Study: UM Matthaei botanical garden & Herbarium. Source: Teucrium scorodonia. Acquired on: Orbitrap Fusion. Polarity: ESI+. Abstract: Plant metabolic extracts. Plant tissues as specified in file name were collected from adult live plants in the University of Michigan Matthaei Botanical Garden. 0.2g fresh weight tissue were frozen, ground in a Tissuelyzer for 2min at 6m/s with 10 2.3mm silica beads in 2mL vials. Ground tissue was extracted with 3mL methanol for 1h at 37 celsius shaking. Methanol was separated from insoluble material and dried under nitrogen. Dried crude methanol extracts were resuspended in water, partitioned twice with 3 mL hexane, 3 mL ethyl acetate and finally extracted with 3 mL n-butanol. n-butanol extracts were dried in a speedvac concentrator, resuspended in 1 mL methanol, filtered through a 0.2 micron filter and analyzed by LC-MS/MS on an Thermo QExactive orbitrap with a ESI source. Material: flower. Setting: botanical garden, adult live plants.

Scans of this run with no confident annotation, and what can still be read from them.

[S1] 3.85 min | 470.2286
72.0814=11 (C4H10N+)
163.0388=18 (C9H7O3+)
220.0966=42 (C12H14NO3+)
234.1113=3
237.1232=12 (C12H17N2O3+)
290.1850=4
291.1698=23 (C16H23N2O3+)
308.1965=100 (C16H26N3O3+)
453.2001=3
470.2283=49 (C25H32N3O6+ (precursor))
Tentatively NCCCN(CCCCNC(=O)C=Cc1ccc(O)c(O)c1)C(=O)C=Cc1ccc(O)c(O)c1 or a related isomer (C25H31N3O6, [M+H]+).
Structure candidates for C25H31N3O6 [M+H]+, most likely first: Di-caffeoyl-spermidine, O=C(C=Cc1ccc(O)c(O)c1)NCCCCNCCCNC(=O)C=Cc1ccc(O)c(O)c1 30%; NCCCCN(CCCNC(=O)C=Cc1ccc(O)c(O)c1)C(=O)C=Cc1ccc(O)c(O)c1 11%; NCCCN(CCCCNC(=O)C=Cc1ccc(O)c(O)c1)C(=O)C=Cc1ccc(O)c(O)c1 6%; something else 53%

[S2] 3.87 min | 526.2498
81.0703=9 (C6H9+)
85.0289=4 (C4H5O2+)
93.0704=2
95.0859=4 (C7H11+)
107.0856=3
121.1013=78 (C9H13+)
123.1169=25 (C9H15+)
125.0594=3
127.0392=2
139.1115=11 (C9H15O+)
145.0493=5 (C6H9O4+)
149.0958=12 (C10H13O+)
167.1065=100 (C10H15O2+)
185.1177=5 (C10H17O3+)
293.1386=2
311.1486=6
329.1588=3
Tentatively CC(=CCOC1OC(CO)C(O)C(O)C1O)CCC=C(C)C(=O)OC1OC(CO)C(O)C(O)C1O or a related isomer (C22H36O13, [M+NH4]+).
Structure candidates for C22H36O13 [M+NH4]+, most likely first: CC(=CCOC1OC(CO)C(O)C(O)C1O)CCC=C(C)C(=O)OC1OC(CO)C(O)C(O)C1O 20%; 6-O-Oleuropeoylsucrose, CC(C)(O)C1CC=C(C(=O)OCC2OC(OC3(CO)OC(CO)C(O)C3O)C(O)C(O)C2O)CC1 3%; something else 77%

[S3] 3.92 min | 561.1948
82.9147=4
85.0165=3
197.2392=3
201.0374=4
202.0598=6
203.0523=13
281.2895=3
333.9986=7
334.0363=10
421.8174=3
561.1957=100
Best ion formula, uncertain: C26H34NaO12+.

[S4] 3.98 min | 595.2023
85.0287=4
107.0493=7 (C7H7O+)
145.0492=3
167.0701=100 (C9H11O3+)
173.0594=4
181.0494=41 (C9H9O4+)
201.0547=9 (C12H9O3+)
205.0854=6 (C12H13O3+)
221.0805=21 (C12H13O4+)
233.0805=35 (C13H13O4+)
235.0953=3
249.0748=9 (C13H13O5+)
261.0751=2
387.1433=91 (C21H23O7+)
403.1378=35 (C21H23O8+)
415.1383=73 (C22H23O8+)
417.1544=37 (C22H25O8+)
Tentatively COc1cc(C2OCC3(O)C(c4cc(OC)c(OC5OC(CO)C(O)C(O)C5O)c(OC)c4)OCC23O)cc(OC)c1O or a related isomer (C28H36O15, [M+H-H2O]+). Likely class: Lignan glycosides.

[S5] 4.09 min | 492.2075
61.0291=3
69.0341=4
85.0289=88 (C4H5O2+)
91.0395=8 (C3H7O3+)
97.0288=18 (C5H5O2+)
99.0442=3
109.0288=6 (C6H5O2+)
123.0440=13 (C7H7O2+)
127.0390=39 (C6H7O3+)
138.0218=3
145.0495=96 (C6H9O4+)
151.0753=100 (C9H11O2+)
163.0600=26 (C6H11O5+)
180.0865=3
325.1134=2
334.0413=2
Likely C=CCc1ccc(OC2OC(COC3OC(CO)C(O)C(O)C3O)C(O)C(O)C2O)c(O)c1 or a close isomer (C21H30O12, [M+NH4]+). Likely class: Organooxygen compounds.

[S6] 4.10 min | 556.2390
119.0493=22 (C8H7O+)
131.0491=11 (C9H7O+)
137.0597=100 (C8H9O2+)
147.0440=18 (C9H7O2+)
149.0596=11 (C9H9O2+)
151.0753=33 (C9H11O2+)
161.0596=44 (C10H9O2+)
162.0677=10
163.0752=22 (C10H11O2+)
175.0753=39 (C11H11O2+)
179.0702=51 (C10H11O3+)
187.0753=19 (C12H11O2+)
193.0857=15 (C11H13O3+)
205.0858=29 (C12H13O3+)
279.1018=11 (C18H15O3+)
309.1118=29
311.1271=18
341.1378=12
Tentatively COc1cc(C(OC2OC(CO)C(O)C(O)C2O)C(CO)Oc2ccc(C=CCO)cc2OC)ccc1O or a related isomer (C26H34O12, [M+NH4]+).
Structure candidates for C26H34O12 [M+NH4]+, most likely first: Citrusin A, COc1cc(C=CCO)ccc1OC(CO)C(O)c1ccc(OC2OC(CO)C(O)C(O)C2O)c(OC)c1 30%; COc1ccc(C(OC2OC(CO)C(O)C(O)C2O)C(CO)Oc2ccc(C=CCO)cc2OC)cc1O 13%; COc1cc(C(OC2OC(CO)C(O)C(O)C2O)C(CO)Oc2ccc(C=CCO)cc2OC)ccc1O 11%; COc1cc(C(O)C(CO)Oc2ccc(C=CCOC3OC(CO)C(O)C(O)C3O)cc2OC)ccc1O 7%; COc1cc(C(O)C(COC2OC(CO)C(O)C(O)C2O)Oc2ccc(C=CCO)cc2OC)ccc1O 7%; something else 32%

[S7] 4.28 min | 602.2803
137.0597=2
151.0753=5 (C9H11O2+)
161.0595=4
163.0752=24 (C10H11O2+)
167.0701=100 (C9H11O3+)
177.0909=6 (C11H13O2+)
179.0701=8 (C10H11O3+)
181.0856=7 (C10H13O3+)
187.0755=3
193.0858=32 (C11H13O3+)
219.1015=3
233.1169=7 (C14H17O3+)
237.1116=7 (C13H17O4+)
251.1277=4 (C14H19O4+)
323.1274=6 (C20H19O4+)
355.1535=29
387.1796=22
405.1902=45 (C22H29O7+)
Tentatively COc1cc(CC(CO)C(COC2OC(CO)C(O)C(O)C2O)Cc2cc(OC)c(O)c(OC)c2)cc(OC)c1O or a related isomer (C28H40O13, [M+NH4]+). Likely class: Lignan glycosides.
Structure candidates for C28H40O13 [M+NH4]+, most likely first: COc1cc(CC(CO)C(COC2OC(CO)C(O)C(O)C2O)Cc2cc(OC)c(O)c(OC)c2)cc(OC)c1O 23%; COCC(Cc1cc(OC)c(O)c(OC)c1)C(COC1OC(CO)C(O)C(O)C1O)Cc1cc(O)c(O)c(OC)c1 4%; COc1cc(CC(CO)C(CO)Cc2cc(OC)c(OC3OC(CO)C(O)C(O)C3O)c(OC)c2)cc(OC)c1O 3%; something else 70%

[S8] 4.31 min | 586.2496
93.0339=4 (C6H5O+)
121.0648=3
137.0596=6 (C8H9O2+)
149.0597=14 (C9H9O2+)
153.0911=7 (C9H13O2+)
161.0594=2
163.0750=8 (C10H11O2+)
177.0545=20 (C10H9O3+)
179.0697=3
181.0858=20 (C10H13O3+)
193.0854=2
209.0806=100 (C11H13O4+)
339.1221=4
Tentatively Citrusin B, COc1cc(C(O)C(CO)Oc2c(OC)cc(C=CCO)cc2OC)ccc1OC1OC(CO)C(O)C(O)C1O or a related isomer (C27H36O13, [M+NH4]+).
Structure candidates for C27H36O13 [M+NH4]+, most likely first: Citrusin B, COc1cc(C(O)C(CO)Oc2c(OC)cc(C=CCO)cc2OC)ccc1OC1OC(CO)C(O)C(O)C1O 30%; Guaiacylglycerol beta-sinapyl ether 7-O-glucoside, COc1cc(C(OC2OC(CO)C(O)C(O)C2O)C(CO)Oc2c(OC)cc(C=CCO)cc2OC)ccc1O 11%; COc1cc(C(O)C(CO)Oc2c(OC)cc(C=CCOC3OC(CO)C(O)C(O)C3O)cc2OC)ccc1O 3%; something else 56%

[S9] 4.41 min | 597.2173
127.0391=10 (C6H7O3+)
167.0701=58 (C9H11O3+)
181.0493=56 (C9H9O4+)
187.0751=11 (C12H11O2+)
195.0648=5 (C10H11O4+)
217.0857=5 (C13H13O3+)
219.1015=12 (C13H15O3+)
221.0803=9 (C12H13O4+)
233.0806=83 (C13H13O4+)
235.0966=7 (C13H15O4+)
251.0916=9 (C13H15O5+)
263.0911=38 (C14H15O5+)
313.1796=6 (C20H25O3+)
367.1180=7
387.1433=22 (C21H23O7+)
399.1434=19 (C22H23O7+)
417.1539=100 (C22H25O8+)
435.1655=5 (C22H27O9+)
Tentatively COc1cc(C(=O)C2COC(c3cc(OC)c(OC4OC(CO)C(O)C(O)C4O)c(OC)c3)C2CO)cc(OC)c1O or a related isomer (C28H36O14, [M+H]+). Likely class: Lignan glycosides.

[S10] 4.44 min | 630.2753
167.0701=76 (C9H11O3+)
173.0597=15 (C11H9O2+)
181.0857=11 (C10H13O3+)
193.0859=7 (C11H13O3+)
205.0858=92 (C12H13O3+)
217.0858=41 (C13H13O3+)
219.1008=9 (C13H15O3+)
231.1016=24 (C14H15O3+)
235.0962=28 (C13H15O4+)
247.0962=18 (C14H15O4+)
265.1067=26 (C14H17O5+)
330.1098=19 (C18H18O6+•)
339.1204=8
351.1220=12
371.1497=12
383.1485=100
385.1642=34
401.1594=44
The ion is C29H44NO14+. Likely class: Lignan glycosides.

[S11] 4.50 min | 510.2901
71.0499=4 (C4H7O+)
73.0291=2
85.0290=8 (C4H5O2+)
93.0702=3
97.0286=5 (C5H5O2+)
123.1168=2
127.0390=5 (C6H7O3+)
133.0500=4
135.1166=7 (C10H15+)
145.0493=8 (C6H9O4+)
151.1118=10 (C10H15O+)
153.1273=100 (C10H17O+)
163.0593=4
169.1221=4
510.2908=29 (C23H44NO11+ (precursor))
Best ion formula, uncertain: C23H44NO11+.

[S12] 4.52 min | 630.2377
97.0287=71 (C5H5O2+)
167.0701=37 (C9H11O3+)
181.0493=40 (C9H9O4+)
205.0857=23 (C12H13O3+)
211.0598=100 (C10H11O5+)
217.0856=14 (C13H13O3+)
231.1013=17 (C14H15O3+)
235.0960=7 (C13H15O4+)
247.0960=8 (C14H15O4+)
249.0752=9 (C13H13O5+)
265.1067=10 (C14H17O5+)
277.0704=69 (C14H13O6+)
295.0808=45 (C14H15O7+)
313.0912=21 (C14H17O8+)
330.1092=7
383.1484=34
385.1639=27 (C22H25O6+)
401.1591=26 (C22H25O7+)
Tentatively Eryciboside h, COc1cc(C(=O)OCC2(O)COC(OCC3OC(OCCc4ccc(O)cc4)C(O)C(O)C3O)C2O)cc(OC)c1O or a related isomer (C28H36O15, [M+NH4]+). Likely class: Tannins.
Structure candidates for C28H36O15 [M+NH4]+, most likely first: COc1cc(C(=O)OCC2(O)COC(OC3C(OCCc4ccc(O)cc4)OC(CO)C(O)C3O)C2O)cc(OC)c1O 24%; Eryciboside h, COc1cc(C(=O)OCC2(O)COC(OCC3OC(OCCc4ccc(O)cc4)C(O)C(O)C3O)C2O)cc(OC)c1O 19%; something else 57%

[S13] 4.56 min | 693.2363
427.1731=4
445.1830=34 (C22H30NaO8+)
589.2245=4
607.2352=23 (C28H40NaO13+ loss of C3H2O3)
631.2349=2
649.2462=100 (C30H42NaO14+ loss of CO2)
693.2365=100 (C31H42NaO16+ (precursor))
Likely formula C31H42O16 ([M+Na]+, ion C31H42NaO16+).

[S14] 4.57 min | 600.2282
97.0288=100 (C5H5O2+)
151.0389=22 (C8H7O3+)
181.0494=12 (C9H9O4+)
247.0599=50 (C13H11O5+)
249.1119=3
265.0704=35 (C13H13O6+)
283.0810=11 (C13H15O7+)
Tentatively COc1cc(C(=O)OCC2(O)COC(OC3C(OCCc4ccc(O)cc4)OC(CO)C(O)C3O)C2O)ccc1O or a related isomer (C27H34O14, [M+NH4]+). Likely class: Tannins.
Structure candidates for C27H34O14 [M+NH4]+, most likely first: COc1cc(C(=O)OCC2(O)COC(OC3C(OCCc4ccc(O)cc4)OC(CO)C(O)C3O)C2O)ccc1O 34%; COc1cc(C(=O)OCC2(O)COC(OCC3OC(OCCc4ccc(O)cc4)C(O)C(O)C3O)C2O)ccc1O (in silico) 6%; something else 60%

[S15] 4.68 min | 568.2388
85.0288=5 (C4H5O2+)
137.0596=4 (C8H9O2+)
161.0595=11 (C10H9O2+)
167.0701=58 (C9H11O3+)
175.0752=100 (C11H11O2+)
187.0752=10 (C12H11O2+)
191.0704=9 (C11H11O3+)
193.0858=58 (C11H13O3+)
199.0752=4
201.0912=5 (C13H13O2+)
205.0860=10 (C12H13O3+)
217.0853=4 (C13H13O3+)
309.1112=9 (C19H17O4+)
321.1114=9
341.1379=30 (C20H21O5+)
353.1382=19
355.1535=11 (C21H23O5+)
371.1485=5 (C21H23O6+)
Tentatively COc1cc(C2Oc3c(OC)cc(C=CCO)cc3C2COC2OC(CO)C(O)C(O)C2O)cc(OC)c1O or a related isomer (C27H34O12, [M+NH4]+). Likely class: 2-arylbenzofuran flavonoids.

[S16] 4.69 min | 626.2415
71.0498=3
85.0289=9 (C4H5O2+)
97.0287=3
127.0391=5 (C6H7O3+)
129.0548=3
137.0597=2
145.0496=2
147.0440=21 (C9H7O2+)
163.0389=40 (C9H7O3+)
189.0907=4
203.1069=2
219.1014=100 (C13H15O3+)
309.0965=9 (C15H17O7+)
325.0914=11 (C15H17O8+)
331.1543=4
Likely formula C29H36O14 ([M+NH4]+, ion C29H40NO14+). Another ion of the same compound would help confirm this.

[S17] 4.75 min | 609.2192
85.0288=5 (C4H5O2+)
105.0183=3
127.0390=5 (C6H7O3+)
189.0905=3
203.1066=11 (C13H15O2+)
219.1015=100 (C13H15O3+)
301.0705=23 (C16H13O6+)
463.1236=3
Likely formula C29H36O14 ([M+H]+, ion C29H37O14+).

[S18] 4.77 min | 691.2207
77.9519=4
82.8997=4
82.9045=5
118.1282=4
245.0644=5 (C8H14NaO7+)
334.0861=6
443.1682=14
605.2191=12 (C28H38NaO13+ loss of C3H2O3)
615.1983=8
647.2296=55 (C30H40NaO14+ loss of CO2)
659.1911=7
691.2203=100 (C31H40NaO16+ (precursor))
Best ion formula, uncertain: C31H40NaO16+.
Structure candidates for C31H40O16 [M+Na]+, most likely first: COc1cc(C2OCC(Cc3ccc(OC)c(OC4OC(COC(=O)CC(=O)O)C(O)C(O)C4O)c3OC)C2CO)cc(OC)c1O (in silico) 7%; COc1cc(CC2COC(O)C2Cc2cc(OC)c(OC3OC(COC(=O)CC(=O)O)C(O)C(O)C3O)c(OC)c2)cc(OC)c1O (in silico) 3%; something else 90%

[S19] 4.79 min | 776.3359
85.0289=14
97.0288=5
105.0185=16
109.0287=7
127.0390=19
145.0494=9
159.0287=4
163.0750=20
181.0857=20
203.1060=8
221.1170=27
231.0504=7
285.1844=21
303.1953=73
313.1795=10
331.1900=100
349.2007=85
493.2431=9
Small ions: 109.0287 C6H5O2+, 105.0185 C3H5O4+, 97.0288 C5H5O2+, 85.0289 C4H5O2+.

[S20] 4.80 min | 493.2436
143.0339=4 (C6H7O4+)
161.0442=5 (C6H9O5+)
163.0392=8 (C9H7O3+)
181.0857=6 (C10H13O3+)
189.0908=7 (C12H13O2+)
203.1062=12 (C13H15O2+)
207.1014=22 (C12H15O3+)
221.1171=65 (C13H17O3+)
233.1163=5 (C14H17O3+)
241.1215=5 (C16H17O2+)
245.1166=5 (C15H17O3+)
255.1378=6 (C17H19O2+)
259.1330=8 (C16H19O3+)
273.1483=7 (C17H21O3+)
297.1846=37 (C20H25O2+)
315.1952=100 (C20H27O3+)
333.2062=5 (C20H29O4+)
493.2427=5 (C26H37O9+ (precursor))
Best ion formula, uncertain: C26H37O9+.

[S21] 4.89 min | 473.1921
145.1013=11 (C11H13+)
171.1167=19 (C13H15+)
194.0812=17 (C10H12NO3+)
217.0851=12 (C13H13O3+)
252.1373=14 (C17H18NO+)
298.1438=23 (C18H20NO3+)
326.1389=16 (C19H20NO4+)
336.1589=57 (C21H22NO3+)
338.1749=12 (C21H24NO3+)
344.1491=25 (C19H22NO5+)
364.1539=38 (C22H22NO4+)
381.1804=12 (C22H25N2O4+ loss of C2H4O4)
382.1644=100 (C22H24NO5+ loss of C2H5NO3)
410.1594=72 (C23H24NO6+ loss of CH5NO2)
427.1863=34 (C23H27N2O6+ loss of CH2O2)
428.1699=51 (C23H26NO7+ loss of CH3NO)
456.1651=20 (C24H26NO8+ loss of NH3)
473.1923=25 (C24H29N2O8+ (precursor))
Likely formula C24H28N2O8 ([M+H]+, ion C24H29N2O8+). Likely class: Carboxylic acids and derivatives.

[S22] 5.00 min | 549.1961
167.0701=74 (C9H11O3+)
191.0701=45 (C11H11O3+)
193.0859=21 (C11H13O3+)
215.0706=13 (C13H11O3+)
217.0861=41 (C13H13O3+)
279.1014=19 (C18H15O3+)
291.1010=15 (C19H15O3+)
305.0800=23
307.0962=24 (C19H15O4+)
319.0959=51
321.1117=16 (C20H17O4+)
337.1067=100 (C20H17O5+)
339.1224=56 (C20H19O5+)
351.1225=79 (C21H19O5+)
353.1372=13 (C21H21O5+)
357.1333=51 (C20H21O6+)
369.1330=77 (C21H21O6+)
387.1431=30 (C21H23O7+)
Tentatively COc1cc(C2Oc3c(OC)cc(C=CC=O)cc3C2COC2OC(CO)C(O)C(O)C2O)cc(OC)c1O or a related isomer (C27H32O12, [M+H]+). Likely class: 2-arylbenzofuran flavonoids.
Structure candidates for C27H32O12 [M+H]+, most likely first: COc1cc(C2Oc3c(OC)cc(C=CC=O)cc3C2COC2OC(CO)C(O)C(O)C2O)cc(OC)c1O 29%; something else 71%

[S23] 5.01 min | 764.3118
137.0595=17 (C8H9O2+)
151.0389=45 (C8H7O3+)
167.0701=9 (C9H11O3+)
175.0753=6 (C11H11O2+)
179.0703=6 (C10H11O3+)
181.0492=12 (C9H9O4+)
191.0702=100 (C11H11O3+)
203.0702=5 (C12H11O3+)
205.0863=6 (C12H13O3+)
209.0810=6 (C11H13O4+)
235.0962=5 (C13H15O4+)
263.0914=25 (C14H15O5+)
327.1228=5 (C19H19O5+)
339.1223=4 (C20H19O5+)
355.1173=16 (C20H19O6+)
357.1328=4 (C20H21O6+)
369.1326=7 (C21H21O6+)
387.1433=59 (C21H23O7+)
Tentatively COc1cc(C2OC(c3cc(OC)c(OC(CO)C(O)c4ccc(OC5OC(CO)C(O)C(O)C5O)c(OC)c4)c(OC)c3)C3COCC23)ccc1O or a related isomer (C37H46O16, [M+NH4]+). Likely class: Lignan glycosides.

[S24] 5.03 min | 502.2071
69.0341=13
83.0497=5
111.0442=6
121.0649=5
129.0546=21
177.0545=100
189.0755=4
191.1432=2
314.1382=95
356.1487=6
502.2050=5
Candidate ion formulas, none certain: C26H32NO9+, score 0.89. Assuming C26H32NO9+: fragments: 356.1487 C20H22NO5+, 314.1382 C18H20NO4+, 189.0755 C8H13O5+, 177.0545 C10H9O3+, 129.0546 C6H9O3+, 121.0649 C8H9O+, 111.0442 C6H7O2+, 83.0497 C5H7O+, 69.0341 C4H5O+.

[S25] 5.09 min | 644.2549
97.0288=62 (C5H5O2+)
195.0651=46 (C10H11O4+)
225.0755=100 (C11H13O5+)
235.0962=4 (C13H15O4+)
247.0963=3
263.0911=6 (C14H15O5+)
291.0859=36 (C15H15O6+)
309.0964=12 (C15H17O7+)
327.1070=10 (C15H19O8+)
Tentatively COc1cc(C(=O)OCC2(O)COC(OCC3OC(OCCc4ccc(O)cc4)C(O)C(O)C3O)C2O)cc(OC)c1OC or a related isomer (C29H38O15, [M+NH4]+). Likely class: Tannins.
Structure candidates for C29H38O15 [M+NH4]+, most likely first: COc1cc(C(=O)OCC2(O)COC(OCC3OC(OCCc4ccc(O)cc4)C(O)C(O)C3O)C2O)cc(OC)c1OC 24%; something else 76%
